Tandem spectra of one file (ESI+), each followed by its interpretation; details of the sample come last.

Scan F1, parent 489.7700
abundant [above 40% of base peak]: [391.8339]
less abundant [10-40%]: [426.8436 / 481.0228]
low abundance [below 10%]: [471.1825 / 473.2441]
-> Reads as inorganic or metal-containing ion. A better scan would help confirm this. (p = 0.78). Retention 64 s.

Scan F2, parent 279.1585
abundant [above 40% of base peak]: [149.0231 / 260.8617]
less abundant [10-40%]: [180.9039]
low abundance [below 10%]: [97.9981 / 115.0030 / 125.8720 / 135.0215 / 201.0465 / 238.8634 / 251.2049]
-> Ion C16H23O4+, likely [M+H]+ of C16H22O4; structure open. Likely class: Benzene and substituted derivatives. (p = 0.86). Retention 65 s.
Structure candidates for C16H22O4 [M+H]+, most likely first: Dibutyl phthalate, CCCCOC(=O)c1ccccc1C(=O)OCCCC, p=30%; MEHP, CCCCC(CC)COC(=O)c1ccccc1C(=O)O, p=11%; Diisobutyl phthalate, CC(C)COC(=O)c1ccccc1C(=O)OCC(C)C, p=10%; Octyl hydrogen phthalate, CCCCCCCCOC(=O)c1ccccc1C(=O)O, p=6%; not listed, p=43%

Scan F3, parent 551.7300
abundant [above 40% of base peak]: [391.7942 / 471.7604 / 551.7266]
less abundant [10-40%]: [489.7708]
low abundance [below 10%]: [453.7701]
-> Reads as inorganic or metal-containing ion. (p = 0.80). Retention 68 s.

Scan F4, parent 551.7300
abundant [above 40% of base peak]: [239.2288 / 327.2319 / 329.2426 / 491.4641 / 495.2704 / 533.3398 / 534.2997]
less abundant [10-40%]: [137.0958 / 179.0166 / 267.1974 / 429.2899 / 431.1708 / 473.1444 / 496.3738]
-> Reads as inorganic or metal-containing ion. A better scan would help confirm this. (p = 0.78). Retention 69 s.

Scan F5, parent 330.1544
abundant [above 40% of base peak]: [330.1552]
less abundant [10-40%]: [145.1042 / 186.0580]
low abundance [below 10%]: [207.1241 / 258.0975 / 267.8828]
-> Formula candidates: C19H24NO2S+ (score 0.11, explains 70%). Retention 69 s.

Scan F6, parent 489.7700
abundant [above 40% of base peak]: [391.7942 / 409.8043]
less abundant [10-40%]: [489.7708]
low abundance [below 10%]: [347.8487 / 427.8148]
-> Reads as inorganic or metal-containing ion. (p = 0.80). Retention 74 s.

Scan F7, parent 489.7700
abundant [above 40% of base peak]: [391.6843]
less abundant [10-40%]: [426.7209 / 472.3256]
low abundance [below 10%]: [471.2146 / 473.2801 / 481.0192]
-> Reads as inorganic or metal-containing ion. A better scan would help confirm this. (p = 0.78). Retention 75 s.

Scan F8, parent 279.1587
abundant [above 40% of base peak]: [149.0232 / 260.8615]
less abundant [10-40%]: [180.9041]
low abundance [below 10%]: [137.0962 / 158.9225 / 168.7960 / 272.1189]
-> Fragment formulas: 149.0232 C8H5O3+, 137.0962 C9H13O+. Ion C16H23O4+, likely [M+H]+ of C16H22O4; structure open. (p = 0.86). Retention 77 s.
Structure candidates for C16H22O4 [M+H]+, most likely first: Dibutyl phthalate, CCCCOC(=O)c1ccccc1C(=O)OCCCC, p=30%; MEHP, CCCCC(CC)COC(=O)c1ccccc1C(=O)O, p=11%; Diisobutyl phthalate, CC(C)COC(=O)c1ccccc1C(=O)OCC(C)C, p=10%; Octyl hydrogen phthalate, CCCCCCCCOC(=O)c1ccccc1C(=O)O, p=6%; not listed, p=43%

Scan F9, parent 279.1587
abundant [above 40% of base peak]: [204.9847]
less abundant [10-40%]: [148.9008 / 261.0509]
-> Tentative composition C16H23O4+. A better scan would help confirm this. Some main peaks are unassigned, so the spectrum may be mixed. Retention 79 s.

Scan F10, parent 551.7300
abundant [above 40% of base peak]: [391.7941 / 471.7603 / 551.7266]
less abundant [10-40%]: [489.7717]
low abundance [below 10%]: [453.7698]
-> Reads as inorganic or metal-containing ion. (p = 0.80). Retention 81 s.

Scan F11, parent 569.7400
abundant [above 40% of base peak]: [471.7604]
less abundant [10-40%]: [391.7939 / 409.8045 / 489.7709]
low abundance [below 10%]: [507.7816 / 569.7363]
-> Reads as inorganic or metal-containing ion. (p = 0.80). Retention 85 s.

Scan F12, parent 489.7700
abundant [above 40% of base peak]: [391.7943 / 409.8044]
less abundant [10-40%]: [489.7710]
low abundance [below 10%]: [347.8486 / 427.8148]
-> Reads as inorganic or metal-containing ion. (p = 0.80). Retention 86 s.

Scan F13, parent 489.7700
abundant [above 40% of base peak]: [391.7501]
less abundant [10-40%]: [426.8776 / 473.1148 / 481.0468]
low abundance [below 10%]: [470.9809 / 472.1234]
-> Reads as inorganic or metal-containing ion. A better scan would help confirm this. (p = 0.78). Retention 87 s.

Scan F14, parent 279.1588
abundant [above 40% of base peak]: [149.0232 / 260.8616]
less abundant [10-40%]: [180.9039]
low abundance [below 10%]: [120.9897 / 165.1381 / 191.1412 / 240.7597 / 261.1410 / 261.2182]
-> Ion C16H23O4+, likely [M+H]+ of C16H22O4; structure open. Likely class: Benzene and substituted derivatives. A better scan would help confirm this. (p = 0.86). Retention 89 s.
Structure candidates for C16H22O4 [M+H]+, most likely first: Dibutyl phthalate, CCCCOC(=O)c1ccccc1C(=O)OCCCC, p=30%; Diisobutyl phthalate, CC(C)COC(=O)c1ccccc1C(=O)OCC(C)C, p=7%; MEHP, CCCCC(CC)COC(=O)c1ccccc1C(=O)O, p=4%; Octyl hydrogen phthalate, CCCCCCCCOC(=O)c1ccccc1C(=O)O, p=4%; not listed, p=55%

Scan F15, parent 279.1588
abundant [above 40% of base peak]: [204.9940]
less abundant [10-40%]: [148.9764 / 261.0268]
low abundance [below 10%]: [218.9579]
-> Composition C16H23O4+; not identified further. A better scan would help confirm this. Some main peaks are unassigned, so the spectrum may be mixed. Retention 91 s.

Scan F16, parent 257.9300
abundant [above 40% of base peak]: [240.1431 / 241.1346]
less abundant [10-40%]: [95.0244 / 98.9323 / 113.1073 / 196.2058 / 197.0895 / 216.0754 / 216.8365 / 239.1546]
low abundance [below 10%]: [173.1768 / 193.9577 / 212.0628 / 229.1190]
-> No annotation. Retention 92 s.

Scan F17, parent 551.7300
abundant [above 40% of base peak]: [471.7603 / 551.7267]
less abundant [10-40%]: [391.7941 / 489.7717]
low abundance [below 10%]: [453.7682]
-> Reads as inorganic or metal-containing ion. (p = 0.80). Retention 92 s.

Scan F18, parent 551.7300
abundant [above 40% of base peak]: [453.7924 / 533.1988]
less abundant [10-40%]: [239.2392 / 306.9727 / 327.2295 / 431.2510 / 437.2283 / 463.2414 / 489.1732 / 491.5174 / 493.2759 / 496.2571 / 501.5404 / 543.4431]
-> Reads as inorganic or metal-containing ion. A better scan would help confirm this. (p = 0.78). Retention 93 s.

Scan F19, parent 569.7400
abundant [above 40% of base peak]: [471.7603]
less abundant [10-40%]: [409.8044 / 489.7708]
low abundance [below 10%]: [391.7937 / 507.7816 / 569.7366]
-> Reads as inorganic or metal-containing ion. (p = 0.80). Retention 97 s.

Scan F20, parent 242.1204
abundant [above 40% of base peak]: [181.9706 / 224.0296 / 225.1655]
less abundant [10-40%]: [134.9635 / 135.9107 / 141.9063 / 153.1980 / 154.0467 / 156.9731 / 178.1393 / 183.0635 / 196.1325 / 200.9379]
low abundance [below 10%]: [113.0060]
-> Tentative composition C12H20NO2S+. A better scan would help confirm this. Some main peaks are unassigned, so the spectrum may be mixed. Retention 99 s.

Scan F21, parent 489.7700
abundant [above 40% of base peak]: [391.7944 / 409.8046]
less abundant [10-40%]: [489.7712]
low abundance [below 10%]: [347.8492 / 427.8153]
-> Reads as inorganic or metal-containing ion. (p = 0.80). Retention 99 s.

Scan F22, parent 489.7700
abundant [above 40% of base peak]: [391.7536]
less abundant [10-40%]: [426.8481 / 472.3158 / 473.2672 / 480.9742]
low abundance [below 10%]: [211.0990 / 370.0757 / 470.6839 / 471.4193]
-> Reads as inorganic or metal-containing ion. A better scan would help confirm this. (p = 0.78). Retention 100 s.

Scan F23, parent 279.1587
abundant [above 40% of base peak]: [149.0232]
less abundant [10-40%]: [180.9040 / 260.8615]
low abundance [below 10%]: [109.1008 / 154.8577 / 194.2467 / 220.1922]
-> Ion C16H23O4+, likely [M+H]+ of C16H22O4; structure open. (p = 0.87). Retention 101 s.
Structure candidates for C16H22O4 [M+H]+, most likely first: Dibutyl phthalate, CCCCOC(=O)c1ccccc1C(=O)OCCCC, p=30%; MEHP, CCCCC(CC)COC(=O)c1ccccc1C(=O)O, p=11%; Diisobutyl phthalate, CC(C)COC(=O)c1ccccc1C(=O)OCC(C)C, p=10%; Octyl hydrogen phthalate, CCCCCCCCOC(=O)c1ccccc1C(=O)O, p=6%; not listed, p=43%

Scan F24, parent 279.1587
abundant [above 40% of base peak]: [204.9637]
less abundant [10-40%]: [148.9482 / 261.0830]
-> Tentative composition C16H23O4+. A better scan would help confirm this. Some main peaks are unassigned, so the spectrum may be mixed. Retention 103 s.

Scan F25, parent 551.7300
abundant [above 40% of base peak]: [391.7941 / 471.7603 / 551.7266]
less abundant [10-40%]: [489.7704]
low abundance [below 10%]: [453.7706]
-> Reads as inorganic or metal-containing ion. (p = 0.80). Retention 104 s.

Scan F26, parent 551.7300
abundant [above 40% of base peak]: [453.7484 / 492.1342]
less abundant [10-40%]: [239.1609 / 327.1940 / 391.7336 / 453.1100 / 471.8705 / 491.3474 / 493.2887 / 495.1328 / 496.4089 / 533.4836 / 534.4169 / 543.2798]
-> Reads as inorganic or metal-containing ion. A better scan would help confirm this. (p = 0.78). Retention 105 s.

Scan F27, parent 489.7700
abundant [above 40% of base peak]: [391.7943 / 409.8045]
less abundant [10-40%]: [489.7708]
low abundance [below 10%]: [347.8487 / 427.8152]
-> Reads as inorganic or metal-containing ion. (p = 0.80). Retention 111 s.

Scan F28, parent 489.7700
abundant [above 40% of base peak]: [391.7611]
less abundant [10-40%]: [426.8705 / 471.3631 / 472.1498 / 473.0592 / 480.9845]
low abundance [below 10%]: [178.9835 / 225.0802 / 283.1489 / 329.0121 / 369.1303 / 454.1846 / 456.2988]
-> Reads as inorganic or metal-containing ion. A better scan would help confirm this. (p = 0.78). Retention 112 s.

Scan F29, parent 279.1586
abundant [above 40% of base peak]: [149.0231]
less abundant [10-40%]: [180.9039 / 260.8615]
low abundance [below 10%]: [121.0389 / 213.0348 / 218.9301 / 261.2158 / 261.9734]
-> Ion C16H23O4+, likely [M+H]+ of C16H22O4; structure open. Likely class: Benzene and substituted derivatives. A better scan would help confirm this. (p = 0.91). Retention 113 s.
Structure candidates for C16H22O4 [M+H]+, most likely first: Dibutyl phthalate, CCCCOC(=O)c1ccccc1C(=O)OCCCC, p=30%; Diisobutyl phthalate, CC(C)COC(=O)c1ccccc1C(=O)OCC(C)C, p=10%; MEHP, CCCCC(CC)COC(=O)c1ccccc1C(=O)O, p=7%; Octyl hydrogen phthalate, CCCCCCCCOC(=O)c1ccccc1C(=O)O, p=5%; not listed, p=48%

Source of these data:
Mass spectrometer: LTQ Velos ETD
Method: LC-MS/MS lipidomics, positive mode
Run type: blank
Study: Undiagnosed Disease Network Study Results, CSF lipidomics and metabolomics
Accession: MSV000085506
